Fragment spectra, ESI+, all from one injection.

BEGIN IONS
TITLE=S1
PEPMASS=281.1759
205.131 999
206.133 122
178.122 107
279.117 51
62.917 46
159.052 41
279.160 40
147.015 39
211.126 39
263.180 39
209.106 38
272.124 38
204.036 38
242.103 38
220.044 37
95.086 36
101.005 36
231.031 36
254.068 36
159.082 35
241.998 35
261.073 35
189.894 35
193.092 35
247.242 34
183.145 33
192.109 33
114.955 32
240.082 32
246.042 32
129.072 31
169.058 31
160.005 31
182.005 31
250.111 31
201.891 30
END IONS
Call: Tentative composition C16H25O4+. A better scan would help confirm this. Some main peaks are unassigned, so the spectrum may be mixed. RT = 3.1 min

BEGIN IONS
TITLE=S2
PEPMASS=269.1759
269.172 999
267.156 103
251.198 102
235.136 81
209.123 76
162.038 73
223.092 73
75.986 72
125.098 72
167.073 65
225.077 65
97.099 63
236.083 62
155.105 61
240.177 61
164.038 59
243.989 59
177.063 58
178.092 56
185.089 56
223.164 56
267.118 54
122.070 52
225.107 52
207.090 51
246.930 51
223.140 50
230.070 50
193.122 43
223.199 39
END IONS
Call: Tentative composition C15H25O4+. A better scan would help confirm this. RT = 5.0 min

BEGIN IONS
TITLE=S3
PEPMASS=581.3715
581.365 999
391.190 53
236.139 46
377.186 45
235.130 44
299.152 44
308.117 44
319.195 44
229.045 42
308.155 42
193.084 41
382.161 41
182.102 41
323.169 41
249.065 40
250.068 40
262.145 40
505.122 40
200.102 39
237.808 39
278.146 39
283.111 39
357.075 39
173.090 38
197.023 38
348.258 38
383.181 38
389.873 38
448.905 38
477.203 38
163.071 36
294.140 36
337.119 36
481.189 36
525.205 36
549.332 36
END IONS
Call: Tentative composition C30H54NaO9+. This ion alone may not settle the call. RT = 6.1 min

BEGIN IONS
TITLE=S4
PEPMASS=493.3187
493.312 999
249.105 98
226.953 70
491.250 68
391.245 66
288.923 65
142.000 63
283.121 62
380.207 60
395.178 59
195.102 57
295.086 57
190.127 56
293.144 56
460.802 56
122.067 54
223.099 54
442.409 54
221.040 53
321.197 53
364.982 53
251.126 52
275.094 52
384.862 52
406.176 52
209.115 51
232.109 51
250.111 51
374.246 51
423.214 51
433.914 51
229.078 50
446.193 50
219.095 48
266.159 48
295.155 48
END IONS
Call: Tentative composition C26H46NaO7+. This ion alone may not settle the call. RT = 6.2 min

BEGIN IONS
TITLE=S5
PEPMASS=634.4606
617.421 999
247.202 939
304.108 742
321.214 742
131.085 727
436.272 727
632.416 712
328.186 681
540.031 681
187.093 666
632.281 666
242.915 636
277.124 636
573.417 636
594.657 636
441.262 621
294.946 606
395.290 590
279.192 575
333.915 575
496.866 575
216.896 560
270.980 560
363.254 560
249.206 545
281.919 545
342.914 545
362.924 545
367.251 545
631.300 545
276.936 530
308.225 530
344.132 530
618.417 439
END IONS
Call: Tentative composition C33H64NO10+. A better scan would help confirm this. Some main peaks are unassigned, so the spectrum may be mixed. RT = 6.8 min

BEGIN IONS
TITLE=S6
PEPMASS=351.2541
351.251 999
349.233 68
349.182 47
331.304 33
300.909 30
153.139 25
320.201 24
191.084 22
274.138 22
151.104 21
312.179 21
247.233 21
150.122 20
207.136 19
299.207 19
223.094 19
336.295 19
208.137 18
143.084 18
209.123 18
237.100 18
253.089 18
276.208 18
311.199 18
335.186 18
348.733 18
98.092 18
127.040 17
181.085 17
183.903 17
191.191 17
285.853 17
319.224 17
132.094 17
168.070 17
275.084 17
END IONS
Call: Tentative composition C21H35O4+. A better scan would help confirm this. RT = 7.9 min

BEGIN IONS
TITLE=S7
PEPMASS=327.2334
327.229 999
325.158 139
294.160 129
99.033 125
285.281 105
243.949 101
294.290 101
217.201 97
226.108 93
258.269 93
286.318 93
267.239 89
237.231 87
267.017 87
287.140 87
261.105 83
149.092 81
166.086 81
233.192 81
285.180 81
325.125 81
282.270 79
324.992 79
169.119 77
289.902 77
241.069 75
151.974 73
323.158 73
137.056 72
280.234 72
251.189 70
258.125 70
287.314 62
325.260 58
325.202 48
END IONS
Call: Tentative composition C20H32NaO2+. This ion alone may not settle the call. RT = 8.0 min

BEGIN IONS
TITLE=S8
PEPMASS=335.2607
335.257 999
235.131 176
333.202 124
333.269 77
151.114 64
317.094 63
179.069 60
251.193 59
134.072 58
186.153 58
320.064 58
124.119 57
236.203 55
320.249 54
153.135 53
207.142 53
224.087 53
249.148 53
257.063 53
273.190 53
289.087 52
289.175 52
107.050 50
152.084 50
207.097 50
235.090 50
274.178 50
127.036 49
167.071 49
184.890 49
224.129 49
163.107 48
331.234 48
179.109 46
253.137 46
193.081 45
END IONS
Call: Tentative composition C21H35O3+. A better scan would help confirm this. RT = 8.1 min

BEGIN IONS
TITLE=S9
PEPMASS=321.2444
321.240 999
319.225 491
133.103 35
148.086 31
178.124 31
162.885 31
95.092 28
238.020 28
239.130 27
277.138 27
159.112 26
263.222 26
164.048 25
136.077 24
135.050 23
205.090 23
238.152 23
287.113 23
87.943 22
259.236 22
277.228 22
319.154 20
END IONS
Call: Tentative composition C20H33O3+. A better scan would help confirm this. RT = 8.3 min

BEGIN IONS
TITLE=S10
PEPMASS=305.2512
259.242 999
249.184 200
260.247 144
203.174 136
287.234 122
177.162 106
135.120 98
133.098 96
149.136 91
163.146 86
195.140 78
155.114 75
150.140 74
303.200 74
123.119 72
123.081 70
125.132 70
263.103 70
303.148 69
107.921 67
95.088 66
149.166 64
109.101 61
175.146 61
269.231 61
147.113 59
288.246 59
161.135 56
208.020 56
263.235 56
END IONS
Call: Tentative composition C20H33O2+. A better scan would help confirm this. RT = 8.5 min.
Ranked candidates for C20H32O2 [M+H]+: 8-Abietenic acid, CC(C)C1CCC2=C(CCC3C(C)(C(=O)O)CCCC23C)C1, p=0.12 | Copalic acid, C=C1CCC2C(C)(C)CCCC2(C)C1CCC(C)=CC(=O)O, p=0.08 | Dihydroisopimaric acid, CCC1(C)CCC2C(=CCC3C(C)(C(=O)O)CCCC23C)C1, p=0.03 | other, p=0.77
Peak formulas, by exact mass: 109.101: C8H13+ | 123.081: C8H11O+ | 125.132: C9H17+ | 163.146: C12H19+ | 175.146: C13H19+ | 249.184: C16H25O2+ loss of C4H8 | 259.242: C19H31+ loss of CH2O2 | 263.235: C18H31O+ loss of C2H2O | 287.234: C20H31O+ loss of H2O

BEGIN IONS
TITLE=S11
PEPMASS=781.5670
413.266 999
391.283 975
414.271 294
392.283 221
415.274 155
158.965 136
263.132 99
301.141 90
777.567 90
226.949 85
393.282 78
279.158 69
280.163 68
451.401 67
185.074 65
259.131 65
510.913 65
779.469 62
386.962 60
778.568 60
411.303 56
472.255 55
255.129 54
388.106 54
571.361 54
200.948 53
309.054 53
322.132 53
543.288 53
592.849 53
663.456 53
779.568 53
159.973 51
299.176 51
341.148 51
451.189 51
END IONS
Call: Tentative composition C48H77O8+. This ion alone may not settle the call. RT = 10.3 min.
Peak formulas, by exact mass: 259.131: C16H19O3+ | 279.158: C16H23O4+ | 299.176: C23H23+ | 301.141: C18H21O4+ | 391.283: C24H39O4+ | 411.303: C31H39+ | 413.266: C26H37O4+ | 571.361: C34H51O7+ | 663.456: C42H63O6+

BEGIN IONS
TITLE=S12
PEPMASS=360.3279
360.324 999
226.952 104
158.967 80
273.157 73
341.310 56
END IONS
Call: Tentative composition C22H43NNaO+. This ion alone may not settle the call. RT = 10.4 min

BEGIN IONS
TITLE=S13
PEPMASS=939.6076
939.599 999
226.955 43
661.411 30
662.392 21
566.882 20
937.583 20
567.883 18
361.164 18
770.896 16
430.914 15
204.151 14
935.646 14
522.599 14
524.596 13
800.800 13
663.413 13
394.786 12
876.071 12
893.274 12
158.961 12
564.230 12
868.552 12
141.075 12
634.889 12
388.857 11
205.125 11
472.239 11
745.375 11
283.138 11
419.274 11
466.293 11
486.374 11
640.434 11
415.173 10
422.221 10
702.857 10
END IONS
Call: Tentative composition C56H84NaO10+. This ion alone may not settle the call. RT = 10.8 min

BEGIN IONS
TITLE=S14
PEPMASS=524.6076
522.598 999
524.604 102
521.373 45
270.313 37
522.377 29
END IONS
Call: Likely inorganic or metal-containing ion. RT = 11.2 min

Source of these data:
Species: Cyanobacteria
Acquired on: maXis
Preparation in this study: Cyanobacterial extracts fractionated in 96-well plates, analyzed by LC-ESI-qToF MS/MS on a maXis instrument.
This injection: method: LC-ESI-qToF MS/MS, maXis
Title: Cyanobacteria
